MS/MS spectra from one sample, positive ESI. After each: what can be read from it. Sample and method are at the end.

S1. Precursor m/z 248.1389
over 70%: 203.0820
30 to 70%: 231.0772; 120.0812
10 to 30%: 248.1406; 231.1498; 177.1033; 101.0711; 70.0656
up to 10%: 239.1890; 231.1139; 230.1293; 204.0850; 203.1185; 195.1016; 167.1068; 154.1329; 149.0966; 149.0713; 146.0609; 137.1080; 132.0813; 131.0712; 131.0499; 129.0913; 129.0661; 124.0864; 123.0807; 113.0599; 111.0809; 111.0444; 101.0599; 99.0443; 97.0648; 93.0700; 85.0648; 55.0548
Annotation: Ion formula probably C13H18N3O2+. It comes off at 2.4 min.
Fragment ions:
  55.0548 C4H7+
  70.0656 C4H8N+
  85.0648 C5H9O+
  93.0700 C7H9+
  97.0648 C6H9O+
  99.0443 C5H7O2+
  101.0599 C5H9O2+
  101.0711 C4H9N2O+
  111.0444 C6H7O2+
  111.0809 C7H11O+
  113.0599 C6H9O2+
  120.0812 C8H10N+
  124.0864 C6H10N3+
  129.0661 C5H9N2O2+
  129.0913 C7H13O2+
  131.0499 C9H7O+
  132.0813 C9H10N+
  137.1080 C8H13N2+
  146.0609 C9H8NO+
  149.0713 C8H9N2O+ (C5H9NO lost)
  149.0966 C10H13O+ (C3H5N3O lost)
  167.1068 C10H15O2+ (C3H3N3 lost)
  177.1033 C10H13N2O+ (C3H5NO lost)
  203.0820 C11H11N2O2+ (C2H7N lost)
  203.1185 C12H15N2O+ (CH3NO lost)
  230.1293 C13H16N3O+ (H2O lost)
  231.1139 C13H15N2O2+ (NH3 lost)
  248.1406 precursor

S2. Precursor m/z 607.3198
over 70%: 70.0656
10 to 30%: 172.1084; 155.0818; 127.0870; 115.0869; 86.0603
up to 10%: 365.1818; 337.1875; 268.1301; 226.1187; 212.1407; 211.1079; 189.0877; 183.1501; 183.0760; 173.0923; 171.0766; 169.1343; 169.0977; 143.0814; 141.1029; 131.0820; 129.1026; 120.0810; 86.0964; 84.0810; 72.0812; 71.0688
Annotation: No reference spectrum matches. Candidate ion formulas, none certain: C26H47N4O12+ 0.15. Low-mass fragments fit 172.1084 C7H14N3O2+, 171.0766 C7H11N2O3+, 155.0818 C7H11N2O2+, 129.1026 C6H13N2O+, 127.0870 C6H11N2O+, 115.0869 C5H11N2O+, 86.0964 C5H12N+, 86.0603 C4H8NO+, 72.0812 C4H10N+, 70.0656 C4H8N+. Possible markers: 70.0656 (proline immonium). It comes off at 2.2 min.

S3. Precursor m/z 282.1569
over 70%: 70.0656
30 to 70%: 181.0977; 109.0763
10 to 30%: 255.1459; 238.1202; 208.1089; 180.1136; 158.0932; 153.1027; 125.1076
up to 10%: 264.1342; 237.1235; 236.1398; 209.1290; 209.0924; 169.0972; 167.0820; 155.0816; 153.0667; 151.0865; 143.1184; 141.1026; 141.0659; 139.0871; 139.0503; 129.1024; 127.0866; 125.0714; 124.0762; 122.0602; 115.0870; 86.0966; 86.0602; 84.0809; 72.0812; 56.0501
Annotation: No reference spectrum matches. Candidate ion formulas, none certain: C12H20N5O3+ 0.13. Losses from the precursor: HCN to 255.1459. Low-mass fragments fit 158.0932 C6H12N3O2+, 155.0816 C7H11N2O2+, 153.1027 C8H13N2O+, 151.0865 C8H11N2O+, 129.1024 C6H13N2O+, 125.1076 C7H13N2+, 109.0763 C6H9N2+, 86.0966 C5H12N+, 84.0809 C5H10N+, 70.0656 C4H8N+. Possible markers: 70.0656 (proline immonium). It comes off at 1.1 min.

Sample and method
Organism: Homo sapiens
Mass spectrometer: Q Exactive
This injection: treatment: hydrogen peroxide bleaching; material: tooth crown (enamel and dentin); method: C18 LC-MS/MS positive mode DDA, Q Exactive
Dataset: phase 3 300 human teeth samples
